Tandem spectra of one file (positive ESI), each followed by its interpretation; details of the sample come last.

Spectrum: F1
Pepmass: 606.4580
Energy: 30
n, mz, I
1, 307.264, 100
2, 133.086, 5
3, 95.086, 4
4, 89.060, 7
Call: C32H64NO9+; most likely C32H60O9 as [M+NH4]+. No structure assigned. Class: Fatty Acyls.
Possible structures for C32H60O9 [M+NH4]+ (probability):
  CCCCCC=CCC=CCCCCCCCC(=O)OCCOCCOCCOCCOCCOCCOCCO (in silico) 0.18
  other 0.82
Assigned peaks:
  307.264 C20H35O2+
  95.086 C7H11+

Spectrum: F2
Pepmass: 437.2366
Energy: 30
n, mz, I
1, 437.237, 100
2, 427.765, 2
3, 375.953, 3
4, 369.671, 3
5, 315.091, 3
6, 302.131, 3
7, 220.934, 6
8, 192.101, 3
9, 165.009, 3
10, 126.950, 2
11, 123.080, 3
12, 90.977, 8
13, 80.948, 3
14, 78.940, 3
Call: Ion formula probably C18H38NaO10+. Another ion of the same compound would help confirm this.

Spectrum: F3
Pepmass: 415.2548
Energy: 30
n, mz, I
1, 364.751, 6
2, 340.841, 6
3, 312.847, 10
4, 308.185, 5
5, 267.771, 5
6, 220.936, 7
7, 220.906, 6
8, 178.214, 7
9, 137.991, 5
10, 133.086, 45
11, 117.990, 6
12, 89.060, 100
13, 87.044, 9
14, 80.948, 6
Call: Likely Nonaethylene glycol, OCCOCCOCCOCCOCCOCCOCCOCCOCCO (C18H38O10, [M+H]+). A better scan would help confirm this.
Possible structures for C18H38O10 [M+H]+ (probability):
  Nonaethylene glycol, OCCOCCOCCOCCOCCOCCOCCOCCOCCO 0.71
  other 0.29
Assigned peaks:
  133.086 C6H13O3+ (piece *CCOCCOCCO)
  89.060 C4H9O2+ (piece *CCOCCO)
  87.044 C4H7O2+

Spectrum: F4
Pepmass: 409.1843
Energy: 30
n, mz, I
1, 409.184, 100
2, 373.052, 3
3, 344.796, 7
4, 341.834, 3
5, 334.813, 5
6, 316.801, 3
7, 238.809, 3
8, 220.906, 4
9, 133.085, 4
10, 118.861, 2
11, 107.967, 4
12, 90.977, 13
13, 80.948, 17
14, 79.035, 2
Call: The ion is C16H34KO9+. Another ion of the same compound would help confirm this.

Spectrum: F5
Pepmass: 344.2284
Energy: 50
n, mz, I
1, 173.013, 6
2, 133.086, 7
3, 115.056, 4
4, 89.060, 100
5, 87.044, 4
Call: [M+NH4]+ of C14H30O8; best candidate, uncertain: heptaethylene glycol, OCCOCCOCCOCCOCCOCCOCCO. A better scan would help confirm this.
Possible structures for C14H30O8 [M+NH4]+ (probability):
  heptaethylene glycol, OCCOCCOCCOCCOCCOCCOCCO 0.60
  other 0.40
Assigned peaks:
  133.086 C6H13O3+
  89.060 C4H9O2+
  87.044 C4H7O2+

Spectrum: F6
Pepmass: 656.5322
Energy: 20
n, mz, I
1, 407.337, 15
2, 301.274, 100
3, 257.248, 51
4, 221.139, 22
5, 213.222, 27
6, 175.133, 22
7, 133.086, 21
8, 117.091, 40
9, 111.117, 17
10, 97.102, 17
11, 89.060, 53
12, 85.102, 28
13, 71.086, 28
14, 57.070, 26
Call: Tentatively CCCCCCCCCCCCCOCC(C)OCC(C)OCC(C)OCCOCCOCCOCCOCCOCCO or a related isomer (C34H70O10, [M+NH4]+). Class: Organooxygen compounds.
Assigned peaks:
  407.337 C22H47O6+
  301.274 C18H37O3+
  257.248 C16H33O2+
  213.222 C14H29O+
  175.133 C9H19O3+
  117.091 C6H13O2+
  111.117 C8H15+
  97.102 C7H13+
  85.102 C6H13+
  71.086 C5H11+
  57.070 C4H9+

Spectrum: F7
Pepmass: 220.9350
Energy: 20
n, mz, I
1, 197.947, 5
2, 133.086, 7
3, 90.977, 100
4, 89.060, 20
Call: Likely inorganic or metal-containing ion. A better scan would help confirm this.

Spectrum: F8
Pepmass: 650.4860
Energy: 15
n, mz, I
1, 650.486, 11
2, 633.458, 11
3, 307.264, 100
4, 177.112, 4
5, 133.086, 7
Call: C34H68NO10+; most likely C34H64O10 as [M+NH4]+. No structure assigned.
Possible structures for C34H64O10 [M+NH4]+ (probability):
  CCCCCC=CCC=CCCCCCCCC(=O)OCCOCCOCCOCCOCCOCCOCCOCCO (in silico) 0.19
  other 0.81
Assigned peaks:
  650.486 C34H68NO10+ (precursor)
  633.458 C34H65O10+ (loss of NH3)
  307.264 C20H35O2+

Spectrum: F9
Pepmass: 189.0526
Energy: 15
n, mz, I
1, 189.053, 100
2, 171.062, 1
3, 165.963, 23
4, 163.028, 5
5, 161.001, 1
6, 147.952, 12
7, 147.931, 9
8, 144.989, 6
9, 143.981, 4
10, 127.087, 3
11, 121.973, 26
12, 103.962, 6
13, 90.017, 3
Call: Likely inorganic or metal-containing ion. A better scan would help confirm this.

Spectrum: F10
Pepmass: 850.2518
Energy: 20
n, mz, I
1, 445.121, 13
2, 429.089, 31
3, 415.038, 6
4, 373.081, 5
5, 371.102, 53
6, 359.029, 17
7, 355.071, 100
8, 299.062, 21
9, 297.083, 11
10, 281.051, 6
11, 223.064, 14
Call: Likely siloxane background ion.

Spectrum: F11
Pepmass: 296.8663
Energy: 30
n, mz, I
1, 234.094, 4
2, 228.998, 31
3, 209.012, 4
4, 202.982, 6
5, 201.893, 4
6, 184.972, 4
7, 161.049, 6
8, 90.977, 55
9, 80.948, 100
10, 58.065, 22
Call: Likely inorganic or metal-containing ion.

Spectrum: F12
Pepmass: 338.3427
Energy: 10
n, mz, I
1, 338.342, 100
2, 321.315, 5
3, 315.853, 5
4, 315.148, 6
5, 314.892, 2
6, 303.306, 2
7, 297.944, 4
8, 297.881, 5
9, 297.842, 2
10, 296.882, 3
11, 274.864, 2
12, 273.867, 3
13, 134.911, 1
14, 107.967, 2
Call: Ion formula probably C22H44NO+. A better scan would help confirm this.

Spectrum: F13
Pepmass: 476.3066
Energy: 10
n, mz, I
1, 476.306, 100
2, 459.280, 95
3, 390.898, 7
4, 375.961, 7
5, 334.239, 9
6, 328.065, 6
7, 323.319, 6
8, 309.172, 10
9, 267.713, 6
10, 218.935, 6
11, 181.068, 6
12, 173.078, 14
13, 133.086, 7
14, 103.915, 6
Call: Neutral losses: NH3 to 459.280. Small ions: 133.086 C6H13O3+. No confident formula. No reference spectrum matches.

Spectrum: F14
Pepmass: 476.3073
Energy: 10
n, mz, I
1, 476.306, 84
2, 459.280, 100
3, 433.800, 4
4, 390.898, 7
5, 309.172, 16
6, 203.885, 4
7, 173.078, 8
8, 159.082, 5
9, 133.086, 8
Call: Neutral losses: NH3 to 459.280. Small ions: 133.086 C6H13O3+. No confident formula. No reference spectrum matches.

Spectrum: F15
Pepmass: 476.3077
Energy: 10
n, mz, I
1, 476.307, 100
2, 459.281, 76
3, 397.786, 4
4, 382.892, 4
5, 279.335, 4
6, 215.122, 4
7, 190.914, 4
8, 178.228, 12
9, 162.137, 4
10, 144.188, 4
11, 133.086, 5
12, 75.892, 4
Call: Neutral losses: NH3 to 459.281. Small ions: 133.086 C6H13O3+. No confident formula. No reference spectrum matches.

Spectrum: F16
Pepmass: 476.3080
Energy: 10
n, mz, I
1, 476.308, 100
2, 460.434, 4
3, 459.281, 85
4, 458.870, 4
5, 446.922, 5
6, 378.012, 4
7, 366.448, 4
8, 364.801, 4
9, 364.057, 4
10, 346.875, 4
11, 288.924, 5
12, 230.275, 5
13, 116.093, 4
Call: Neutral losses: NH3 to 459.281. No confident formula. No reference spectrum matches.

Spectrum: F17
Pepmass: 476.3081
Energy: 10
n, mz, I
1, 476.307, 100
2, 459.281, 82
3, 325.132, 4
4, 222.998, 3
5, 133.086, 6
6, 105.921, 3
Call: Neutral losses: NH3 to 459.281. Small ions: 133.086 C6H13O3+. No confident formula. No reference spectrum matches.

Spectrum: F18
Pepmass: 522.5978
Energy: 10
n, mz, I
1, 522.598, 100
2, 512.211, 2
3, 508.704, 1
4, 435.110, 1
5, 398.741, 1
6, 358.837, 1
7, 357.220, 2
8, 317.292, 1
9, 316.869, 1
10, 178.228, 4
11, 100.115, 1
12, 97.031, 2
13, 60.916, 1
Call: Ion formula probably C36H76N+.

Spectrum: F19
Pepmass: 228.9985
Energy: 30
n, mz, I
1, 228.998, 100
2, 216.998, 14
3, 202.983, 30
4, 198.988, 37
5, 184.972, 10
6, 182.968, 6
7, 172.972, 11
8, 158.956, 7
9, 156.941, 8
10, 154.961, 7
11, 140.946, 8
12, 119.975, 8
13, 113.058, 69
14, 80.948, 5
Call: Likely inorganic or metal-containing ion.

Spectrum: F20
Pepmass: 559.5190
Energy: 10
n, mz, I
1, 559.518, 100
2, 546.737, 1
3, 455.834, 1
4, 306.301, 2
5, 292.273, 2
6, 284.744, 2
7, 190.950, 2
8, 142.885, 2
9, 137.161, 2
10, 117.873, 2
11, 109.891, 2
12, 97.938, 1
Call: Likely inorganic or metal-containing ion.

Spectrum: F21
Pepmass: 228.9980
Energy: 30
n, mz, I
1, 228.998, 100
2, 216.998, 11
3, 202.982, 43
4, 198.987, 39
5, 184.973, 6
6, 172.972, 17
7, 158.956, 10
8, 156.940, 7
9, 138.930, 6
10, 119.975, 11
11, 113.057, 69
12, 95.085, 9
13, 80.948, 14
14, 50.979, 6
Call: Likely inorganic or metal-containing ion.

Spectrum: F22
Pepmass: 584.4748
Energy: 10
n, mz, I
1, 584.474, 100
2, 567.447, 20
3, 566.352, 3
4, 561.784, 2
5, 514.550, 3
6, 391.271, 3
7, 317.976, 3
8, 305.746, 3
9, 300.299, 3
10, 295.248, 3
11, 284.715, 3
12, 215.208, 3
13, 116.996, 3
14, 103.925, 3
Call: The ion is C30H66NO9+. A better scan would help confirm this.

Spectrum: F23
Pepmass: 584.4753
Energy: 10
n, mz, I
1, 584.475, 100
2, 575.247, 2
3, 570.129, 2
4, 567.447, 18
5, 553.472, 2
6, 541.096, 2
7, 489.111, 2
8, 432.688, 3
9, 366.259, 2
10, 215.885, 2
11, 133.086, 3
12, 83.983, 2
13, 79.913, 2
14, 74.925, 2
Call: The ion is C30H66NO9+. A better scan would help confirm this.

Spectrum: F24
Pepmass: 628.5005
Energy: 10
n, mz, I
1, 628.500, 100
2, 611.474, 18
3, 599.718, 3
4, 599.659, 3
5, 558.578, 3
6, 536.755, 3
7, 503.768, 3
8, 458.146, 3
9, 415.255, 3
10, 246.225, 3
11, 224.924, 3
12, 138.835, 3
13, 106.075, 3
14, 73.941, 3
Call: The ion is C32H70NO10+. A better scan would help confirm this.

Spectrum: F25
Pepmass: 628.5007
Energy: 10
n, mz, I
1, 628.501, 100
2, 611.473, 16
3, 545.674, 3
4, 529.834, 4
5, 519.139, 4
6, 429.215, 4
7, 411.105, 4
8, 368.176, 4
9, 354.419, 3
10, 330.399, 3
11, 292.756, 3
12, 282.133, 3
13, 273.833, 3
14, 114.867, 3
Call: The ion is C32H70NO10+. A better scan would help confirm this.

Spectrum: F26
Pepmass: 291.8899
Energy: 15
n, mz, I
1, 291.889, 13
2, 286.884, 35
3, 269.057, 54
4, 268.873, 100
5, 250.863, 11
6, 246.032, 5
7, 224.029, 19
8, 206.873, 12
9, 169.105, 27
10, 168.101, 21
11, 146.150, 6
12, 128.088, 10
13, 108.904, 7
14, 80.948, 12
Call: Likely inorganic or metal-containing ion.

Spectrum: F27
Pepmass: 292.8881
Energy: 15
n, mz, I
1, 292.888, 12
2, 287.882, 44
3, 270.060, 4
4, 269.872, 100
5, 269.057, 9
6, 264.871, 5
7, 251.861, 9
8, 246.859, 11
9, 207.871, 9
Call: Likely inorganic or metal-containing ion.

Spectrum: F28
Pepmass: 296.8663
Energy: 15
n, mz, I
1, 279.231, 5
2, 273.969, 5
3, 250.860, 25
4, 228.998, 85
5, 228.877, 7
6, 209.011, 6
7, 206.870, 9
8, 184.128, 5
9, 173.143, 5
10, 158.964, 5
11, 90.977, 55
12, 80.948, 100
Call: Likely inorganic or metal-containing ion.

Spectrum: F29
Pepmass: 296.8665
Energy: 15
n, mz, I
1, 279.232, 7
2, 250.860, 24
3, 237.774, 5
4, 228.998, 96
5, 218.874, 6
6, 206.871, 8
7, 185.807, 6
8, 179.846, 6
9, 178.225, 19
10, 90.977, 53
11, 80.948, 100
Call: Likely inorganic or metal-containing ion.

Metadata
Study organism: Homo sapiens
Title: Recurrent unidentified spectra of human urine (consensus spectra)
